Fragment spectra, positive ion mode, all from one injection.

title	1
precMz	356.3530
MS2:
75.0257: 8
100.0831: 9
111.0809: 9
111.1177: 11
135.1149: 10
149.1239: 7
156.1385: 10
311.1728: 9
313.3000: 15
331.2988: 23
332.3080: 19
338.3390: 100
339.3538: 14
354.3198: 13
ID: Ion formula C22H46NO2+; adduct and structure open. Elutes at 425 s.

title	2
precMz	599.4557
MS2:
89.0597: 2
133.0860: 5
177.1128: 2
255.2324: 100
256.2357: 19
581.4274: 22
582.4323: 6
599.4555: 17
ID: Best ion formula, uncertain: C31H65O10+. What was isolated is the M+2 isotope of that ion. Elutes at 413 s.

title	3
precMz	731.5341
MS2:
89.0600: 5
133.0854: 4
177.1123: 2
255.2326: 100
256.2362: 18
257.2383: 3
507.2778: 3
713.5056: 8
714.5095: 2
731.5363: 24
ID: Best ion formula, uncertain: C37H77O13+. What was isolated is the M+2 isotope of that ion. Elutes at 409 s.

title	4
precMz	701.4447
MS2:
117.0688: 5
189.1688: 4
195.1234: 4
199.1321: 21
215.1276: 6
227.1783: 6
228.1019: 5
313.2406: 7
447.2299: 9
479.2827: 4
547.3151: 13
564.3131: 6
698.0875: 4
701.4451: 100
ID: Best ion formula, uncertain: C35H66NaO12+. Another ion of the same compound would help confirm this. Elutes at 419 s.

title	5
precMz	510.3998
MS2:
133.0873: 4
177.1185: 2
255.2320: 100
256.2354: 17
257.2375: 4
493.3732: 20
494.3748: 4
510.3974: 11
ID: [M+NH4]+ of C26H52O8; a weak lead is CCCCCCCCCCCCCC(=O)OCCOCCOCCOCCOCCOCCO or something close to it. Elutes at 417 s.
Fragment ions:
- 510.3974 = C26H56NO8+ (precursor)
- 493.3732 = C26H53O8+ (NH3 lost)
- 255.2320 = C16H31O2+
Ranked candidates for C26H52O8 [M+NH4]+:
- CCCCCCCCCCCCCC(=O)OCCOCCOCCOCCOCCOCCO 0.59
- other 0.41

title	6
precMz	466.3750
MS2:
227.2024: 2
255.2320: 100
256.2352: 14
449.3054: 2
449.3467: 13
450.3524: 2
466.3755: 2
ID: [M+NH4]+ of C24H48O7; a weak lead is CCCCCCCCCCCCCC(=O)OCCOCCOCCOCCOCCO or something close to it. Elutes at 417 s.
Fragment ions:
- 466.3755 = C24H52NO7+ (precursor)
- 449.3467 = C24H49O7+ (NH3 lost)
- 255.2320 = C16H31O2+
Ranked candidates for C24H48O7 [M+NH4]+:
- CCCCCCCCCCCCCC(=O)OCCOCCOCCOCCOCCO 0.67
- other 0.33

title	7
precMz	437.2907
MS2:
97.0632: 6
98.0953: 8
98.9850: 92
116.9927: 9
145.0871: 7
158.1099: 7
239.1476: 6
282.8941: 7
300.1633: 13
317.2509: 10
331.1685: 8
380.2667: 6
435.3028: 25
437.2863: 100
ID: Best ion formula, uncertain: C25H41O6+. This scan alone may not settle the call. Much of the strong signal is not assigned to this ion. Elutes at 438 s.

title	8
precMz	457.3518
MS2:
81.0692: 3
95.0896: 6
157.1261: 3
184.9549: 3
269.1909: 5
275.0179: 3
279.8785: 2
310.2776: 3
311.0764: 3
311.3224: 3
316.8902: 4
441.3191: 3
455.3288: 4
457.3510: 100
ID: Ion formula C26H49O6+; adduct and structure open. This scan alone may not settle the call. Elutes at 438 s.

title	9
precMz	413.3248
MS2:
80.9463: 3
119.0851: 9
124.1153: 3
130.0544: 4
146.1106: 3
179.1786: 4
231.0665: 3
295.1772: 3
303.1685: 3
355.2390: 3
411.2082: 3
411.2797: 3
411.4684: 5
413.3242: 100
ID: Best ion formula, uncertain: C24H45O5+. This scan alone may not settle the call. Elutes at 439 s.

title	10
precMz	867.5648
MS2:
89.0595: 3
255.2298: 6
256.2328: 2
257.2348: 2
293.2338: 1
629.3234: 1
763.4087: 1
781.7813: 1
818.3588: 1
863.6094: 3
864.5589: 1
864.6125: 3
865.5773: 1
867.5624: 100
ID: Best ion formula, uncertain: C42H84NaO16+. Another ion of the same compound would help confirm this. Elutes at 406 s.

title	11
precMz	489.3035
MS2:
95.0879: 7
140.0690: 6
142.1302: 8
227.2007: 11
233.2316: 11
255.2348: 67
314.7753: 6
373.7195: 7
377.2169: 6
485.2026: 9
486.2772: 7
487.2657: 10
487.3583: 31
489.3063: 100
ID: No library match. Formula: undetermined. Elutes at 406 s.

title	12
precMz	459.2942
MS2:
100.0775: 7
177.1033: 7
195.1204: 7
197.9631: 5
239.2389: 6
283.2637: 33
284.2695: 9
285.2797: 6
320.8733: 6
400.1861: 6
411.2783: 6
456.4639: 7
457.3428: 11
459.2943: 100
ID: Best ion formula, uncertain: C24H43O8+. This scan alone may not settle the call. Elutes at 442 s.

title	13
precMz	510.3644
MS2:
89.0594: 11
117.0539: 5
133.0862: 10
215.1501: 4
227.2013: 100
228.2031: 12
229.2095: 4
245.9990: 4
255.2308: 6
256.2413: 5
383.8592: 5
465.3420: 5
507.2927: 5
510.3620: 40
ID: Likely formula C25H48O9 ([M+NH4]+, ion C25H52NO9+). Elutes at 404 s.
Fragment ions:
- 510.3620 = C25H52NO9+ (precursor)
- 465.3420 = C24H49O8+ (CH3NO lost)
- 255.2308 = C16H31O2+
- 227.2013 = C14H27O2+
- 133.0862 = C6H13O3+
- 117.0539 = C5H9O3+
- 89.0594 = C4H9O2+
Ranked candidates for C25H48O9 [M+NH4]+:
- CCCCCCCCCCCC(=O)OCCOCCOCCOCCOCCOCCC(=O)O 0.47
- CCCCCCCCCCCC(=O)OCCOCCOCCOCCOCCOCC(=O)OC 0.17
- other 0.36

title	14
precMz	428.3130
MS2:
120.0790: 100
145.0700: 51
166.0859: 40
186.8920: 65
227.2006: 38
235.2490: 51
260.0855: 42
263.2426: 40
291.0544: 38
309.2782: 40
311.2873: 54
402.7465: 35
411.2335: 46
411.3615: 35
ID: Best ion formula, uncertain: C27H42NO3+. This scan alone may not settle the call. Elutes at 439 s.

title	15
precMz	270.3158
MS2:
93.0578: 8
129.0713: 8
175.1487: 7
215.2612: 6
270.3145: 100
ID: Ion formula C18H40N+; adduct and structure open. This scan alone may not settle the call. Elutes at 426 s.

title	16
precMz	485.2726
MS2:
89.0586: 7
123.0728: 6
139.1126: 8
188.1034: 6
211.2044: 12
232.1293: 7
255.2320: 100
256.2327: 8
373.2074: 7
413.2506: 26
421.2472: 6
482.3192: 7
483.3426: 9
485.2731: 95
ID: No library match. Formula: undetermined. Small ions: 89.0586 C4H9O2+. Elutes at 405 s.

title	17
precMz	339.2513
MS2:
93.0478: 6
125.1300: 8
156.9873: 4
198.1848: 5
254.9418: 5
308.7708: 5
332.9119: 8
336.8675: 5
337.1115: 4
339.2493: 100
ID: Best ion formula, uncertain: C18H36NaO4+. This scan alone may not settle the call. Elutes at 420 s.

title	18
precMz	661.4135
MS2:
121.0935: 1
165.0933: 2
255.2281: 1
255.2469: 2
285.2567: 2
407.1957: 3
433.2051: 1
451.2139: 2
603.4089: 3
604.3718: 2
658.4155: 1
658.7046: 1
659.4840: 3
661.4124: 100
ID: Ion formula C32H62NaO12+; adduct and structure open. This scan alone may not settle the call. Elutes at 411 s.

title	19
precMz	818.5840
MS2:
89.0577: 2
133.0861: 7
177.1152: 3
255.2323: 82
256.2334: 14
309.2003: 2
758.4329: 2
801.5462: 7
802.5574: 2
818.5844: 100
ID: [M+NH4]+ of C40H80O15; a weak lead is CCCCCCCCCCCCCC(=O)OCCOCCOCCOCCOCCOCCOCCOCCOCCOCCOCCOCCOCCO or something close to it. This scan alone may not settle the call. Elutes at 408 s.
Fragment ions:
- 818.5844 = C40H84NO15+ (precursor)
- 255.2323 = C16H31O2+
- 133.0861 = C6H13O3+
Ranked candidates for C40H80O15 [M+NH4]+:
- CCCCCCCCCCCCCC(=O)OCCOCCOCCOCCOCCOCCOCCOCCOCCOCCOCCOCCOCCO 0.64
- other 0.36

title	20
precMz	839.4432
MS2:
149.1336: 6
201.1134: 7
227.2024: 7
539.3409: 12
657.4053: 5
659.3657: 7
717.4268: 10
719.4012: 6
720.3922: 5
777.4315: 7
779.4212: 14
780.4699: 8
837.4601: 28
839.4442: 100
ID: Best ion formula, uncertain: C41H68NaO16+. This scan alone may not settle the call. Elutes at 403 s.

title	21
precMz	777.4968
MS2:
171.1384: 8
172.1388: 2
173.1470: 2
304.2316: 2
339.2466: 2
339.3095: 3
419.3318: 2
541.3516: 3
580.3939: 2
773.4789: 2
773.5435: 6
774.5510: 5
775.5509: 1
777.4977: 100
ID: Best ion formula, uncertain: C38H74NaO14+. This scan alone may not settle the call. Elutes at 420 s.

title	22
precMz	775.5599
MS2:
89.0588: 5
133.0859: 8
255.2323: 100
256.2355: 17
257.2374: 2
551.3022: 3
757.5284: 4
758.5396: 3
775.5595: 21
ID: Best ion formula, uncertain: C39H81O14+. What was isolated is the M+2 isotope of that ion. Elutes at 409 s.

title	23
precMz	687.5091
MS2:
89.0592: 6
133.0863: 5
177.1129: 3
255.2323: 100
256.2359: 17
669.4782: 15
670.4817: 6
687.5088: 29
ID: Best ion formula, uncertain: C35H73O12+. What was isolated is the M+2 isotope of that ion. Elutes at 411 s.

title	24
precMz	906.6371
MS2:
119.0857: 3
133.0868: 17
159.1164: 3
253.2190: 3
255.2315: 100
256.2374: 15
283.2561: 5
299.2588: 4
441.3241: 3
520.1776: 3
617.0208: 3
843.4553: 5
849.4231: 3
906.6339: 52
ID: [2M+NH4]+ of C31H40O2; a weak lead is Menaquinone-4, CC(C)=CCCC(C)=CCCC(C)=CCCC(C)=CCC1=C(C)C(=O)c2ccccc2C1=O or something close to it. Another ion of the same compound would help confirm this. Elutes at 406 s.
Fragment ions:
- 906.6339 = C62H84NO4+ (precursor)
- 255.2315 = C16H31O2+

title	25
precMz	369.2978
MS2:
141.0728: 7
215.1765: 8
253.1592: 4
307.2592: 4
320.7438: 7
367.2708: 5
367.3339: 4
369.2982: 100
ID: Best ion formula, uncertain: C22H41O4+. This scan alone may not settle the call. Elutes at 440 s.

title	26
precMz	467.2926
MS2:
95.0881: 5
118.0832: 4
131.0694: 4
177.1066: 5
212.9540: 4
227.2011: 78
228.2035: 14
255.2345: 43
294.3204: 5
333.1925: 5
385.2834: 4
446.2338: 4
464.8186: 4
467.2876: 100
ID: Tentatively Menaquinone-4, CC(C)=CCCC(C)=CCCC(C)=CCCC(C)=CCC1=C(C)C(=O)c2ccccc2C1=O (C31H40O2, [M+Na]+). This scan alone may not settle the call. Elutes at 406 s.
Fragment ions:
- 467.2876 = C31H40NaO2+ (precursor)
- 227.2011 = C14H27O2+
Ranked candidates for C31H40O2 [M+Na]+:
- Menaquinone-4, CC(C)=CCCC(C)=CCCC(C)=CCCC(C)=CCC1=C(C)C(=O)c2ccccc2C1=O 0.53
- other 0.47

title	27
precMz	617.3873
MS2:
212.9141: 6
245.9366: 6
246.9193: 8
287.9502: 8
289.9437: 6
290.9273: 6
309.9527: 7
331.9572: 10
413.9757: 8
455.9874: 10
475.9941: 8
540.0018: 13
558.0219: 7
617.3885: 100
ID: Best ion formula, uncertain: C30H58NaO11+. This scan alone may not settle the call. Elutes at 412 s.

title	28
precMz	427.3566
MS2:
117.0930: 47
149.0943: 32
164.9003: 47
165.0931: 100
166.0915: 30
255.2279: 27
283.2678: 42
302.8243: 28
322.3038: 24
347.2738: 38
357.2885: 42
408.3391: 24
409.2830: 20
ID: Ion formula C29H47O2+; adduct and structure open. This scan alone may not settle the call. Elutes at 446 s.

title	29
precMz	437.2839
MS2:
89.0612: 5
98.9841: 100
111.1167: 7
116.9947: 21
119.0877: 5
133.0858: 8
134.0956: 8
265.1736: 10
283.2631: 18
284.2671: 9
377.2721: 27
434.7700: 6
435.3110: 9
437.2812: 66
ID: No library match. Formula: undetermined. Small ions: 134.0956 C9H12N+, 111.1167 C8H15+. Elutes at 443 s.

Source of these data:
Organism: Homo sapiens
MS platform: maXis
Study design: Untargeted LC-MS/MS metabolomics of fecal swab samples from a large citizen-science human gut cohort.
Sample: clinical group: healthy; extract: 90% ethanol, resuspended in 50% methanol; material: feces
Data set: AmericanGut3K dataset
Accession: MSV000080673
